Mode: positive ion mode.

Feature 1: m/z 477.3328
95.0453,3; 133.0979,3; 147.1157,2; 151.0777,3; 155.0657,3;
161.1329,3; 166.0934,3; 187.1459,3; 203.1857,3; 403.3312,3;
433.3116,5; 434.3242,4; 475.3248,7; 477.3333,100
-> Tentative composition C30H46NaO3+. tR 7.7 min.

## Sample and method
Sample origin: Atta texana
Mass spectrometer: maXis
Study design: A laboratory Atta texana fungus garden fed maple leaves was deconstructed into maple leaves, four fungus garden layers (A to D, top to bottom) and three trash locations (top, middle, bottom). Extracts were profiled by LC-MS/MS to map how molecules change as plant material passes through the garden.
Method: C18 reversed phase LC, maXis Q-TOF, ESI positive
Extract: dichloromethane-methanol (2:1)
Setting: trash location TB
Material: ant trash material
Study: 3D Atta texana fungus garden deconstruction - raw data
